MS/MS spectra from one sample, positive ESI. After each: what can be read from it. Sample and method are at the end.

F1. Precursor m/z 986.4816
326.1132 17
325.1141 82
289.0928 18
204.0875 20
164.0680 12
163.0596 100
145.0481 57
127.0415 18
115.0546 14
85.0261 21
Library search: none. No confident formula. Fragments with one fitting formula: 115.0546 C9H7+. It comes off at 6.6 min.

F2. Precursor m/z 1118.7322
1114.7419 15
1113.7451 21
315.1255 26
230.1587 13
229.1564 28 C14H19N3+•
187.1424 14
136.0737 26
120.0804 29
116.0710 100 C5H10NO2+
86.0981 27
Tentatively Permetin A, CCC(C)C1CC(=O)NC(CCN)C(=O)NC(C(C)CC)C(=O)NC(CCN)C(=O)NC(Cc2ccccc2)C(=O)NC(CC(C)C)C(=O)NC(CCN)C(=O)NC(C(C)C)C(=O)NC(CC(C)C)C(=O)NC(CO)C(=O)O1 or a related isomer (C54H92N12O12, [M+NH4]+). It comes off at 6.6 min.
Ranked candidates for C54H92N12O12 [M+NH4]+: Permetin A, CCC(C)C1CC(=O)NC(CCN)C(=O)NC(C(C)CC)C(=O)NC(CCN)C(=O)NC(Cc2ccccc2)C(=O)NC(CC(C)C)C(=O)NC(CCN)C(=O)NC(C(C)C)C(=O)NC(CC(C)C)C(=O)NC(CO)C(=O)O1: 0.09 | CCC(C)C1NC(=O)C(C(C)N)NC(=O)CC(C(C)C)OC(=O)C(C(C)O)NC(=O)C(CC(C)C)NC(=O)C(C(C)C)NC(=O)C(C(C)N)NC(=O)C(CC(C)C)NC(=O)C(Cc2ccccc2)NC(=O)C(C(C)N)NC1=O: 0.07 | CCC(C)C1NC(=O)C(CCN)NC(=O)CC(C(C)C)OC(=O)C(C(C)O)NC(=O)C(CC(C)C)NC(=O)C(C(C)C)NC(=O)C(CCN)NC(=O)C(CC(C)C)NC(=O)C(Cc2ccccc2)NC(=O)C(CCN)NC1=O: 0.03 | none of these: 0.81

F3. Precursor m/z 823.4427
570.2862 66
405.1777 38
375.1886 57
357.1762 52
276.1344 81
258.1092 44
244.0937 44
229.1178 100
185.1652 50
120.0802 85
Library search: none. No confident formula. It comes off at 6.6 min.

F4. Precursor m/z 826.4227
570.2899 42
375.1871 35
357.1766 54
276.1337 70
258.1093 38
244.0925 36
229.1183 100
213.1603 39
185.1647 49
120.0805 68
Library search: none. No confident formula. It comes off at 6.6 min.

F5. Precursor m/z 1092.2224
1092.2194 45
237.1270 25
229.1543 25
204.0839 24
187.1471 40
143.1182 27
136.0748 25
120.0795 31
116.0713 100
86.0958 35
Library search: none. No confident formula. Fragments with one fitting formula: 143.1182 C7H15N2O+, 116.0713 C5H10NO2+, 86.0958 C5H12N+. It comes off at 6.7 min.

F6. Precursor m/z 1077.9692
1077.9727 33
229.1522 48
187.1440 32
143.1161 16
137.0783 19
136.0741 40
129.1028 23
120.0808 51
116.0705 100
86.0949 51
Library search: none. No confident formula. Fragments with one fitting formula: 116.0705 C5H10NO2+. It comes off at 6.7 min.

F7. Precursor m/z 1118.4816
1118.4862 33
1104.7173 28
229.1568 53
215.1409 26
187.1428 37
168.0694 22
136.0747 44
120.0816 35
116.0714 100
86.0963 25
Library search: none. No confident formula. Fragments with one fitting formula: 116.0714 C5H10NO2+, 86.0963 C5H12N+. It comes off at 6.7 min.

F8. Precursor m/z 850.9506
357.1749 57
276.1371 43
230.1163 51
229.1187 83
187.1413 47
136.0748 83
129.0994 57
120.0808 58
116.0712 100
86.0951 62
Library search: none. No confident formula. Fragments with one fitting formula: 116.0712 C5H10NO2+. It comes off at 6.7 min.

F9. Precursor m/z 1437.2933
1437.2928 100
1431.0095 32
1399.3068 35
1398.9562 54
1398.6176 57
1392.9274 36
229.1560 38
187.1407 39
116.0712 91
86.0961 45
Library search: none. No confident formula. Fragments with one fitting formula: 116.0712 C5H10NO2+, 86.0961 C5H12N+. It comes off at 6.7 min.

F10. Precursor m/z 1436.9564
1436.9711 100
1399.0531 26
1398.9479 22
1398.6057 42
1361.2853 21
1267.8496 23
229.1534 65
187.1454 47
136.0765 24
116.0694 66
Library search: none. No confident formula. Fragments with one fitting formula: 136.0765 C8H10NO+, 116.0694 C5H10NO2+. It comes off at 6.7 min.

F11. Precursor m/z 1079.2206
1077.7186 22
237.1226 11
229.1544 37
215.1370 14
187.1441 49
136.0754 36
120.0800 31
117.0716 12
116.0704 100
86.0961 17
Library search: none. No confident formula. Fragments with one fitting formula: 116.0704 C5H10NO2+, 86.0961 C5H12N+. It comes off at 6.7 min.

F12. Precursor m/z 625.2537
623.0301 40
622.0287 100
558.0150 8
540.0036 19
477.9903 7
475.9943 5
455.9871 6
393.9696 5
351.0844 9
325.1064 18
The ion is C36H37N2O8+. Much of the strong signal is not assigned to this ion. It comes off at 6.8 min.

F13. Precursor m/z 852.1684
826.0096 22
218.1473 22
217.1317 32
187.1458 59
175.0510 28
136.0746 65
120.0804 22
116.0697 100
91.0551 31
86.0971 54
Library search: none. No confident formula. Fragments with one fitting formula: 116.0697 C5H10NO2+, 91.0551 C7H7+, 86.0971 C5H12N+. It comes off at 7.0 min.

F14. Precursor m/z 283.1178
137.0542 6
120.8590 8
120.0540 12
119.0489 100 C8H7O+
111.0471 8
94.0657 10
93.0656 9
92.0593 9
91.0718 11
91.0550 20 C7H7+
Likely formula C14H18O6 ([M+H]+, ion C14H19O6+). This scan alone may not settle the call. It comes off at 7.0 min.

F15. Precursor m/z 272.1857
195.1371 100 C12H19O2+
193.1584 29 C13H21O+
191.1484 32
167.1442 19
151.1485 39 C11H19+
149.1328 26 C11H17+
139.0756 46 C8H11O2+
135.0797 23 C9H11O+
111.0797 32 C7H11O+
109.1005 55 C8H13+
Ion formula probably C14H26NO4+. Another ion of the same compound would help confirm this. It comes off at 7.0 min.

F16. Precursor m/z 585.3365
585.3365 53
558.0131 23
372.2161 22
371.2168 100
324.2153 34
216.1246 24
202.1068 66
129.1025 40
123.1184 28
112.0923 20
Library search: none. No confident formula. It comes off at 7.1 min.

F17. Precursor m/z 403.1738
222.1198 10
140.0264 11
133.9803 11
129.0530 9
120.0512 13
119.0488 100 C8H7O+
117.9569 10
99.0418 12
91.0543 12 C7H7+
83.0606 12
Ion formula probably C22H27O7+. This scan alone may not settle the call. It comes off at 7.2 min.

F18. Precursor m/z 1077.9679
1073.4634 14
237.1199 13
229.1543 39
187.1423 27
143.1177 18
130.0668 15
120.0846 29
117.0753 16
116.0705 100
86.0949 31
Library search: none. No confident formula. Fragments with one fitting formula: 116.0705 C5H10NO2+. It comes off at 7.2 min.

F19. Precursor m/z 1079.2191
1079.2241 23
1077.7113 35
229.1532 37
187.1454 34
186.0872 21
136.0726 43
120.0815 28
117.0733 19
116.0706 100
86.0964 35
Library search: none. No confident formula. Fragments with one fitting formula: 116.0706 C5H10NO2+, 86.0964 C5H12N+. It comes off at 7.3 min.

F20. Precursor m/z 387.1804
121.0647 19 C8H9O+
119.0491 6 C8H7O+
106.0730 13
105.0702 100 C8H9+
103.0545 9 C8H7+
93.0709 5
Tentatively Cc1ccc(C2OC3COC(c4ccc(C)cc4)OC3C(C(O)CO)O2)cc1 (C22H26O6, [M+H]+). It comes off at 7.3 min.
Ranked candidates for C22H26O6 [M+H]+: Cc1ccc(C2OC3COC(c4ccc(C)cc4)OC3C(C(O)CO)O2)cc1: 0.51 | Cc1ccc(C2OCC(C3OC(c4ccc(C)cc4)OC3C(O)CO)O2)cc1: 0.05 | Cc1ccc(C2OCC(C(O)C(O)C3COC(c4ccc(C)cc4)O3)O2)cc1: 0.04 | none of these: 0.40

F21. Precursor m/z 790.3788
409.1621 31 C24H25O6+
388.1820 21
387.1801 82 C22H27O6+
268.1276 8
267.1224 30 C14H19O5+
147.0640 20 C6H11O4+
129.0538 16 C6H9O3+
122.0684 7
121.0645 42 C8H9O+
105.0692 100 C8H9+
Ion formula probably C44H56NO12+. Another ion of the same compound would help confirm this. It comes off at 7.4 min.

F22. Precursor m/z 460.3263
281.2685 31
280.2635 100 C18H34NO+
262.2507 30
250.2539 23 C17H32N+
121.0648 19 C8H9O+
112.0774 12
109.1010 9 C8H13+
105.0701 35 C8H9+
93.0681 11
83.0868 10
Ion formula probably C24H46NO7+. It comes off at 7.4 min.

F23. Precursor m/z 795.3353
755.2746 8
737.5387 8
410.1686 29
409.1616 100
217.0900 9
201.1209 7
184.1566 7
167.0859 7 C13H11+
147.0654 7 C6H11O4+
129.1014 9
Likely formula C22H26O6 ([2M+Na]+, ion C44H52NaO12+). Another ion of the same compound would help confirm this. It comes off at 7.4 min.

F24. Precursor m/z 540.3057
540.3051 12 precursor
500.3415 6
483.2546 8
482.2363 34
481.2331 100 C23H39NaO7P+
335.2573 9
146.9807 29 C2H5NaO4P+
136.0839 5
104.1270 7
104.1062 34 C5H14NO+
Ion formula probably C26H48NNaO7P+. Likely class: Glycerophospholipids. It comes off at 8.1 min.

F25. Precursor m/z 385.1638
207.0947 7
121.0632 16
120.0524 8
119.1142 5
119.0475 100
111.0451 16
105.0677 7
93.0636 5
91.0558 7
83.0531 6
Ion formula probably C22H25O6+. This scan alone may not settle the call. Much of the strong signal is not assigned to this ion. It comes off at 8.3 min.

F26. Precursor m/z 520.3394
461.2026 12
337.2743 46 C21H37O3+
185.0787 14
184.0739 100 C5H15NO4P+
166.0621 9 C5H13NO3P+
133.1012 11 C10H13+
125.0023 9
109.1014 17 C8H13+
105.0672 11
98.9848 13 H4O4P+
Likely the lipid LPC 18:2 (C26H50NO7P, [M+H]+). It comes off at 8.4 min.

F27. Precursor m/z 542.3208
542.3175 9 precursor
485.2492 8
484.2498 29
483.2461 100 C23H41NaO7P+
359.2557 5
338.2848 5 C24H36N+
337.2703 17 C19H38NaO3+
146.9811 16 C2H5NaO4P+
104.1067 27 C5H14NO+
95.0887 5
Likely formula C26H50NO7P ([M+Na]+, ion C26H50NNaO7P+). It comes off at 8.4 min.

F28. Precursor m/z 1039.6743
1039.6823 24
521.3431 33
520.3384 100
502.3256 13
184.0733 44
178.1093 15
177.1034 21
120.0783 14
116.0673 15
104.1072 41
The ion is C52H101N2O14P2+. Another ion of the same compound would help confirm this. It comes off at 8.4 min.

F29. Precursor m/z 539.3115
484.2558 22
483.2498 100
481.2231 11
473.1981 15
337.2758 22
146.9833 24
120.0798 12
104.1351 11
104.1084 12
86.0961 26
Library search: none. No confident formula. Precursor loses C4H8 to 483.2498. Fragments with one fitting formula: 86.0961 C5H12N+. It comes off at 8.5 min.

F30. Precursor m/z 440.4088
440.4099 40 precursor
341.3257 29
340.3210 100 C21H42NO2+
300.2880 21 C18H38NO2+
284.2654 47
283.2637 44 C18H35O2+
123.1189 14
112.0859 11
102.0900 22
85.0678 12
Ion formula probably C27H54NO3+. It comes off at 9.4 min.

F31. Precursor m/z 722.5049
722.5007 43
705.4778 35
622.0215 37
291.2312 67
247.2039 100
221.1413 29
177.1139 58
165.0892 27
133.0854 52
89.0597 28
The ion is C37H72NO12+. It comes off at 9.4 min.

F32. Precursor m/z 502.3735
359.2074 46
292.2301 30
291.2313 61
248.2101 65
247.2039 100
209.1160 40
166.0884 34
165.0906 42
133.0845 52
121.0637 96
Likely formula C27H48O7 ([M+NH4]+, ion C27H52NO7+). It comes off at 9.5 min.

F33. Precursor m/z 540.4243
540.4238 33 precursor
366.3353 10 C23H44NO2+
342.3237 8
341.3249 29
340.3194 100 C21H42NO2+
300.2872 6
284.2659 11
283.2623 48 C18H35O2+
123.1174 17 C9H15+
102.0904 13 C5H12NO+
Likely formula C31H57NO6 ([M+H]+, ion C31H58NO6+). It comes off at 9.6 min.
Ranked candidates for C31H57NO6 [M+H]+: CCCCCCCCCCCCCCCC(=O)OCCN1C(C)(C)CC(OC(=O)CCC(=O)O)CC1(C)C (in silico): 0.23 | none of these: 0.77

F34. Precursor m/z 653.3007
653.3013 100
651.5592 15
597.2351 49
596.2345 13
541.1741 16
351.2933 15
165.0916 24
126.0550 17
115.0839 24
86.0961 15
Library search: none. No confident formula. Precursor loses C4H8 to 597.2351. Fragments with one fitting formula: 86.0961 C5H12N+. It comes off at 9.8 min.

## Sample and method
Organism or sample type: Solanum tuberosum
Mass spectrometer: maXis Impact
Run details: treatment: Steamed; strain: All Red; flesh color: Red; material: potato tuber; method: C18 reversed-phase, positive polarity, maXis Impact
Title: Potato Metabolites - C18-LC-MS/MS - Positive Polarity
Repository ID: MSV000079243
